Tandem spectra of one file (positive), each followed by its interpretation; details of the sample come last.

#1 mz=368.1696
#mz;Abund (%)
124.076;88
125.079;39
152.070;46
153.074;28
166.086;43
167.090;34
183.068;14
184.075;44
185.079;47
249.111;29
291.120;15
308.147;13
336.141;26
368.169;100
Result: Mass differences fit C2H4O2 to 308.147. By mass alone: 152.070 C8H10NO2+, 124.076 C7H10NO+. Retention time: 2.5 min.

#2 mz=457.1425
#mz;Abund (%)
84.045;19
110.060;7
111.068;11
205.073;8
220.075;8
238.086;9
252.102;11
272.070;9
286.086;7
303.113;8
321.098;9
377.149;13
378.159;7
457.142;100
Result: Likely formula C23H24N2O6S ([M+H]+, ion C23H25N2O6S+). Retention time: 2.5 min.
Peak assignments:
  m/z 84.045 C4H6NO+
  m/z 110.060 C6H8NO+
  m/z 205.073 C11H11NO3+•
  m/z 220.075 C15H10NO+
  m/z 238.086 C15H12NO2+
  m/z 252.102 C16H14NO2+
  m/z 272.070 C18H10NO2+ (loss of C5H15NO4S)
  m/z 286.086 C19H12NO2+ (loss of C4H13NO4S)
  m/z 303.113 C19H15N2O2+ (loss of C4H10O4S)
  m/z 321.098 C19H15NO4+•
  m/z 377.149 C22H21N2O4+ (loss of CH4O2S)
  m/z 378.159 C22H22N2O4+•
  m/z 457.142 C23H25N2O6S+ precursor

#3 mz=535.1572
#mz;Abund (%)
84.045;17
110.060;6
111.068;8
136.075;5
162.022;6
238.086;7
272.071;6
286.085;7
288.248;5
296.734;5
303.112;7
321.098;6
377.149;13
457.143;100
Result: Candidate ion formulas, none certain: C24H27N2O12+ (score 0.12, explains 77%). By mass alone: 110.060 C6H8NO+, 84.045 C4H6NO+. Often a marker: 84.045 (glutamate or glutamine fragment); isomers are possible. Retention time: 2.5 min.

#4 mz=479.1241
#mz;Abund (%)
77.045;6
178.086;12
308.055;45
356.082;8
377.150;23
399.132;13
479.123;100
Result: Tentative composition C23H24N2NaO6S+. This ion alone may not settle the call. Retention time: 2.5 min.
Peak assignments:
  m/z 178.086 C10H12NO2+
  m/z 356.082 C18H16N2O4S+•
  m/z 377.150 C22H21N2O4+ (loss of CH3NaO2S)
  m/z 399.132 C22H20N2NaO4+ (loss of CH4O2S)
  m/z 479.123 C23H24N2NaO6S+ precursor

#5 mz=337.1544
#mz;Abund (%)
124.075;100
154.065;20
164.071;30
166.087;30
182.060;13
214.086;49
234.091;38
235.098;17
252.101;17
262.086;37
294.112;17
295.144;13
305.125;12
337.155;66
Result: Likely formula C20H20N2O3 ([M+H]+, ion C20H21N2O3+). Retention time: 2.5 min.
Peak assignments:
  m/z 124.075 C7H10NO+
  m/z 154.065 C11H8N+ (loss of C9H13NO3)
  m/z 164.071 C9H10NO2+ (loss of C11H11NO)
  m/z 166.087 C9H12NO2+ (loss of C11H9NO)
  m/z 182.060 C12H8NO+ (loss of C8H13NO2)
  m/z 214.086 C13H12NO2+ (loss of C7H9NO)
  m/z 234.091 C16H12NO+ (loss of C4H9NO2)
  m/z 235.098 C16H13NO+•
  m/z 252.101 C16H14NO2+ (loss of C4H7NO)
  m/z 262.086 C17H12NO2+ (loss of C3H9NO)
  m/z 294.112 C18H16NO3+ (loss of C2H5N)
  m/z 295.144 C18H19N2O2+ (loss of C2H2O)
  m/z 337.155 C20H21N2O3+ precursor

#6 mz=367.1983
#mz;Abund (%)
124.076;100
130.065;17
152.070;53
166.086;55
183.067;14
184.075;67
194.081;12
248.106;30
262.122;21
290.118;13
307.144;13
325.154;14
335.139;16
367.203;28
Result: By mass alone: 130.065 C9H8N+. Often a marker: 130.065 (indole methylene); isomers are possible. Retention time: 2.5 min.

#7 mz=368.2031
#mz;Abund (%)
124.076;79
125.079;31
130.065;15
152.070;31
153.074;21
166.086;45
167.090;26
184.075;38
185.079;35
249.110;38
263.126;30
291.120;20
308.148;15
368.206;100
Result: Candidate ion formulas, none certain: C14H30N3O8+ (score 0.09, explains 79%). By mass alone: 130.065 C9H8N+, 124.076 C7H10NO+. Often a marker: 130.065 (indole methylene); isomers are possible. Retention time: 2.5 min.

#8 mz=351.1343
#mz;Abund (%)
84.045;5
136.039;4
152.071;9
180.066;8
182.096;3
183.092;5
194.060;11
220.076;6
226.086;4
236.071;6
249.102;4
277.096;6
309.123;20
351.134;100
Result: Candidate ion formulas, none certain: C20H19N2O4+ (score 0.80, explains 97%). If right, neutral C20H18N2O4, [M+H]+. If C20H19N2O4+: main product ions: 309.123 C18H17N2O3+, 277.096 C17H13N2O2+, 249.102 C16H13N2O+, 236.071 C15H10NO2+, 226.086 C14H12NO2+, 220.076 C15H10NO+, 194.060 C13H8NO+, 183.092 C12H11N2+, 182.096 C13H12N+, 180.066 C9H10NO3+, 152.071 C8H10NO2+, 136.039 C7H6NO2+, 84.045 C4H6NO+. Mass differences fit C2H2O to 309.123. Retention time: 2.6 min.

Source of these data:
Mass spectrometer: LTQ Orbitrap
Sample: method: positive mode, LTQ Orbitrap; material: pure plant-isolated natural compound; run type: standard
Title: MSMS-Chooser-[PF017811-01]
Tags: Natural Products, Plant isolated compounds, Pure compounds
